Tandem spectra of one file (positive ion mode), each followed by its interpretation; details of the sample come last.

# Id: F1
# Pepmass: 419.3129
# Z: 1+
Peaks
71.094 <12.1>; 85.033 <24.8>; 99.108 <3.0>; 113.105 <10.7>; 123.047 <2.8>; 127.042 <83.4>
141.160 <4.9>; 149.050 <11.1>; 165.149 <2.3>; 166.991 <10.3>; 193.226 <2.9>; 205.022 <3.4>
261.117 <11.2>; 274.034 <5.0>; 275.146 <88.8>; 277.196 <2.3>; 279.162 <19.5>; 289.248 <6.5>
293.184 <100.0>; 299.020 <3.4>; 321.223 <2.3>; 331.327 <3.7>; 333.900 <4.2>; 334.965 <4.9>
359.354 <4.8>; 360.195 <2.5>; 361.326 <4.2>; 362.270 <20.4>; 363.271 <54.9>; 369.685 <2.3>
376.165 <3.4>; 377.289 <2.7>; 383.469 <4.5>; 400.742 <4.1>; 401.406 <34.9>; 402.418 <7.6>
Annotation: Tentative composition C26H43O4+. This scan alone may not settle the call. Much of the strong signal is not assigned to this ion. Observed at 37.0 min.

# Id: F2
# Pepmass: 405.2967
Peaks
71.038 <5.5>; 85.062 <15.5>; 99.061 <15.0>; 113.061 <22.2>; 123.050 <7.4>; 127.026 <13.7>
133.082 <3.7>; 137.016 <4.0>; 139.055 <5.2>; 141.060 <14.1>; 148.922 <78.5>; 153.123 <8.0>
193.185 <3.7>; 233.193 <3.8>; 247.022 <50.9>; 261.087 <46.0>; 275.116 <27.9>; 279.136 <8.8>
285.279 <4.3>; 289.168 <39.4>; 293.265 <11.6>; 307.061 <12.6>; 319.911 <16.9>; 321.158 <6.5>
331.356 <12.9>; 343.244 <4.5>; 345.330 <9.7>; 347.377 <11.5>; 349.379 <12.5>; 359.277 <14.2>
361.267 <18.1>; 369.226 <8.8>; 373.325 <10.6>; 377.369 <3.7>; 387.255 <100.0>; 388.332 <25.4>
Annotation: Tentative composition C25H41O4+. This scan alone may not settle the call. Much of the strong signal is not assigned to this ion. Observed at 36.7 min.

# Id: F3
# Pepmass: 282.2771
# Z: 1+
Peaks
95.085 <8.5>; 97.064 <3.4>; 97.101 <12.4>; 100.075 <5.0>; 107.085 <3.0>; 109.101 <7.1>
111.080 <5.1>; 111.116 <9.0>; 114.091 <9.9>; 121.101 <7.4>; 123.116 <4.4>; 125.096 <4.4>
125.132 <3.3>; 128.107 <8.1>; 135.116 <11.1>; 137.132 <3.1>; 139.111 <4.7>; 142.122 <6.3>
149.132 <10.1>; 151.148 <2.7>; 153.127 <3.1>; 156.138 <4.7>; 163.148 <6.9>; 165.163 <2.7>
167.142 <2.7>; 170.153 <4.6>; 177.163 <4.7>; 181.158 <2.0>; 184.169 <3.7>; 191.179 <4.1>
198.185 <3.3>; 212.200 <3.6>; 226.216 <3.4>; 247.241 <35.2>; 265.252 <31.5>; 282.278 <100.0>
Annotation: Precursor loses NH3 to 265.252, H2O + NH3 to 247.241. Tentatively the lipid FA 18:1 amide (C18H35NO, [M+H]+). Observed at 36.6 min.

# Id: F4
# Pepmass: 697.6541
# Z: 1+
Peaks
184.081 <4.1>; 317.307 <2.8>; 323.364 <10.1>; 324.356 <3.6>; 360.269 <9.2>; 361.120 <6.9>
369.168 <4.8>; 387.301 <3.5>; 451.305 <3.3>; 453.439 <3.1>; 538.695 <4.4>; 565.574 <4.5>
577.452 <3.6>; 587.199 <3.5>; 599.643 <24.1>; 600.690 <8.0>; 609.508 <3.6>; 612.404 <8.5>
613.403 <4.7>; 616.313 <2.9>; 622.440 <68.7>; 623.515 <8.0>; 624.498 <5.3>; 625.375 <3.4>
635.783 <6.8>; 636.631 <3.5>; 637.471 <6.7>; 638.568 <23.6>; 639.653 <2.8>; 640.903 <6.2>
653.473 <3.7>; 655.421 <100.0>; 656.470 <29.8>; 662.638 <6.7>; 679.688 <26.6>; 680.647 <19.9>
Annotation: The ion is C44H86N2NaO2+. This ion alone may not settle the call. Much of the strong signal is not assigned to this ion. Observed at 37.7 min.

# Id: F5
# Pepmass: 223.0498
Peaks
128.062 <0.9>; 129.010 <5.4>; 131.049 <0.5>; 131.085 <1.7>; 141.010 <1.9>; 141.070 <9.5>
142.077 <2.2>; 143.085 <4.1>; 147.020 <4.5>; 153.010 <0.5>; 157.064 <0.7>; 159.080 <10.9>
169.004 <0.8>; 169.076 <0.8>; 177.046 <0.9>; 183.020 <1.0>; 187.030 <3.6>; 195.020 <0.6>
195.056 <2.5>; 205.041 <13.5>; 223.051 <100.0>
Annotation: Precursor loses H2O to 205.041, CO to 195.056, 2 H2O to 187.030. Candidate ion formulas, none certain: C12H12ClO2+ 0.88. Under C12H12ClO2+: fragment formulas: 205.041 C12H10ClO+, 159.080 C11H11O+, 141.070 C11H9+, 129.010 C6H6ClO+. Observed at 37.5 min.

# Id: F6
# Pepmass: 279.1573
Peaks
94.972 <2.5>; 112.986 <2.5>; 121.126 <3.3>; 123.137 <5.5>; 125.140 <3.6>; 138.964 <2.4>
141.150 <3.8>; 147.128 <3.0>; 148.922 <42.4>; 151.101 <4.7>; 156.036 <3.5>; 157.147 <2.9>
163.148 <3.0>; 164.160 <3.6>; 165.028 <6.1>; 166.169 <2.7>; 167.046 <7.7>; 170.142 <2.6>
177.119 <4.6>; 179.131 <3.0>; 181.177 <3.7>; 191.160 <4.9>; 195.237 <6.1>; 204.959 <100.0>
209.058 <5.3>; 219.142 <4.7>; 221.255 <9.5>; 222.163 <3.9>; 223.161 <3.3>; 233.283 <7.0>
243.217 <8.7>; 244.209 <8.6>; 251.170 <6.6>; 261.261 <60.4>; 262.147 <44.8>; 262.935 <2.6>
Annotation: The ion is C16H23O4+. This scan alone may not settle the call. Much of the strong signal is not assigned to this ion. Observed at 36.6 min.

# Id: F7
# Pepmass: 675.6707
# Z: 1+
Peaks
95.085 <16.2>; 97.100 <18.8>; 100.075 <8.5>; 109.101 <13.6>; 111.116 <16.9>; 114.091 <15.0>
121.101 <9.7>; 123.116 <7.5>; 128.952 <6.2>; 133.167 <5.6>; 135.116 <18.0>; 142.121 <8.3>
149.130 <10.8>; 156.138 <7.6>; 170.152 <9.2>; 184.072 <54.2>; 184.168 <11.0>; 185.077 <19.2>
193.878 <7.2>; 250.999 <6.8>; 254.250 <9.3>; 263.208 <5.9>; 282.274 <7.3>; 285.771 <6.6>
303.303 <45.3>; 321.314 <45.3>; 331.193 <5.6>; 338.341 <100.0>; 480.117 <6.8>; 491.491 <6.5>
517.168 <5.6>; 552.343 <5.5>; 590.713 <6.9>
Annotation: Possibly a dimer of the ion at 338.341. Fragments with one fitting formula: 156.138 C9H18NO+, 135.116 C10H15+, 121.101 C9H13+, 114.091 C6H12NO+, 111.116 C8H15+, 109.101 C8H13+, 97.100 C7H13+, 95.085 C7H11+. Observed at 37.6 min.

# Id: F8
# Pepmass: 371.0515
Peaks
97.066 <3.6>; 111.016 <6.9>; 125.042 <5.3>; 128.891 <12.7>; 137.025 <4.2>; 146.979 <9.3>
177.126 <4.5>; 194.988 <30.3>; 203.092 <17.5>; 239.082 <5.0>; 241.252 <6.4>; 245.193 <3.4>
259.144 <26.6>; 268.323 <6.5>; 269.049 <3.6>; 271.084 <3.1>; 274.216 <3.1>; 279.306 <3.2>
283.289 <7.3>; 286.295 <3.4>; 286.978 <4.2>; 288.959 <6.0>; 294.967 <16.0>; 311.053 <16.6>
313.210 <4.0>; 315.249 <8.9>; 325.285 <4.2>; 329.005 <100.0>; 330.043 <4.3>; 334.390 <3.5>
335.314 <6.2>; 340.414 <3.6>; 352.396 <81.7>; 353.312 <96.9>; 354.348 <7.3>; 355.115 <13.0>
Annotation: Reads as metal adduct ion. This scan alone may not settle the call. Observed at 36.8 min.

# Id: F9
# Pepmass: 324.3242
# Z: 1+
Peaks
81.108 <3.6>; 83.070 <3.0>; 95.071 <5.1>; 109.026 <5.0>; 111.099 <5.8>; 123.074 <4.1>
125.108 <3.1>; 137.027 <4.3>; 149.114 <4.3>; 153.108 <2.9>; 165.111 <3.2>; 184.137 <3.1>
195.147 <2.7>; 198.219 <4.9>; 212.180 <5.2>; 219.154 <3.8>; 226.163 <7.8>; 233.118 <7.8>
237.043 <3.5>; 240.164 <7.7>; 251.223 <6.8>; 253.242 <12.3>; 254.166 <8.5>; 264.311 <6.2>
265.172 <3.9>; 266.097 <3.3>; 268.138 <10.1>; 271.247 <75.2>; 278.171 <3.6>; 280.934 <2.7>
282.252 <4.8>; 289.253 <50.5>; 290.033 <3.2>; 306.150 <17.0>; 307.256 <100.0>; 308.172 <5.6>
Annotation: Tentative composition C21H42NO+. This scan alone may not settle the call. Much of the strong signal is not assigned to this ion. Observed at 36.5 min.

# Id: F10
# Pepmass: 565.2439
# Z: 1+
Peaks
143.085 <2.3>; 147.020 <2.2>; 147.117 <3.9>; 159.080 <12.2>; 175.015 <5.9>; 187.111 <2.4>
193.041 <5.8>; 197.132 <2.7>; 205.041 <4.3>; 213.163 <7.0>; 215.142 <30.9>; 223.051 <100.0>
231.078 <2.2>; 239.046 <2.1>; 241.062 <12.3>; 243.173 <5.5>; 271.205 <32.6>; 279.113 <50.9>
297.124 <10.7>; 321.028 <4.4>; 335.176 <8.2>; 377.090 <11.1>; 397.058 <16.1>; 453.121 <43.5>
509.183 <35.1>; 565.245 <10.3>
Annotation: Precursor loses C4H8 to 509.183. Assigned ions: 279.113 C15H20O3P+, 223.051 C11H12O3P+. Tentative composition C29H43O7P2+. Observed at 37.0 min.

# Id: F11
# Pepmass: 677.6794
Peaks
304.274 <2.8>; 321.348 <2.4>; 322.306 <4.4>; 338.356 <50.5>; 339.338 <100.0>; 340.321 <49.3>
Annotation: Tentative composition C44H87N2O2+. What was isolated is the M+2 isotope of that ion. Observed at 37.7 min.

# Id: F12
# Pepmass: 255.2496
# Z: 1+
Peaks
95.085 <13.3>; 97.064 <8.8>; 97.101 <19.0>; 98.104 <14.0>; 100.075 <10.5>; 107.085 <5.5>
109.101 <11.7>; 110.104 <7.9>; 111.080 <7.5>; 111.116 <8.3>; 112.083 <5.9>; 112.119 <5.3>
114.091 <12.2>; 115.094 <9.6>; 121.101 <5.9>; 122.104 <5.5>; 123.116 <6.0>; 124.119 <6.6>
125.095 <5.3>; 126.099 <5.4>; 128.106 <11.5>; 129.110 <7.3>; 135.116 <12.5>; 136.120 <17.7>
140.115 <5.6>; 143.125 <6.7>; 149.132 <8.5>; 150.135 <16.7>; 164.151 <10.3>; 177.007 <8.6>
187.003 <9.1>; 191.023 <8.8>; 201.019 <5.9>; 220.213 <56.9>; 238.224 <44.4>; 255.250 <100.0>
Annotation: Precursor loses NH3 to 238.224, H2O + NH3 to 220.213. The ion is C16H32NO+. What was isolated is the M+1 isotope of that ion. Observed at 36.6 min.

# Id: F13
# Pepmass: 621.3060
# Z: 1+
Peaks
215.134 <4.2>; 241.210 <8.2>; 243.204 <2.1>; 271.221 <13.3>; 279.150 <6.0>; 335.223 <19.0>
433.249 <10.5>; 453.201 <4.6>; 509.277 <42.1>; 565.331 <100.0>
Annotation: The ion is C33H51O7P2+. This scan alone may not settle the call. Observed at 37.0 min.

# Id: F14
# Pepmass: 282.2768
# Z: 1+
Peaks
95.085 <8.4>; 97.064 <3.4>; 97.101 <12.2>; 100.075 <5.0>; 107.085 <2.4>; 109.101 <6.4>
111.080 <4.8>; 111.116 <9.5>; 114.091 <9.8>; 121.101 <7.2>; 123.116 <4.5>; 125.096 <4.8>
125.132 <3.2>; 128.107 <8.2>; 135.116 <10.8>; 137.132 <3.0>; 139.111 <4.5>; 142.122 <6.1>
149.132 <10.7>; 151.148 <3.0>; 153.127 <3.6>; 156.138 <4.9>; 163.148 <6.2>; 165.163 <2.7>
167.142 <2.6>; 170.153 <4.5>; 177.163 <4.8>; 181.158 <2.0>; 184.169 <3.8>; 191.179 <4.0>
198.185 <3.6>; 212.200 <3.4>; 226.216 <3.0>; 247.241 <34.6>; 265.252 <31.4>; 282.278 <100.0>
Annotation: Precursor loses NH3 to 265.252, H2O + NH3 to 247.241. Tentatively the lipid FA 18:1 amide (C18H35NO, [M+H]+). Observed at 37.6 min.

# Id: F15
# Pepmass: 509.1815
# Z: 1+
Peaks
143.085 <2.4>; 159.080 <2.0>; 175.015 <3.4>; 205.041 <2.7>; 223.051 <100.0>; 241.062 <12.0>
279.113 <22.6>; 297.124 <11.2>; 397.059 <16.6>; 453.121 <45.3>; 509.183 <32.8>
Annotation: Reads as metal adduct ion. Observed at 37.1 min.

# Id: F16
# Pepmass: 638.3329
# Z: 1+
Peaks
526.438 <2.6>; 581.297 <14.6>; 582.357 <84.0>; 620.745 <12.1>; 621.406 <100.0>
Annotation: Tentative composition C33H54NO7P2+. This ion alone may not settle the call. Much of the strong signal is not assigned to this ion. Observed at 37.0 min.

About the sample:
Sample origin: Homo sapiens
Instrument: LTQ Orbitrap Velos
Preparation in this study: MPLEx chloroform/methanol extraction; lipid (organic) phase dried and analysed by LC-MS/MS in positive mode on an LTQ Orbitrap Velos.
This injection: material: Calu-3 2B4 cells; treatment: icMERS-CoV infection; method: lipidomics, positive mode; time: 24 hours
Data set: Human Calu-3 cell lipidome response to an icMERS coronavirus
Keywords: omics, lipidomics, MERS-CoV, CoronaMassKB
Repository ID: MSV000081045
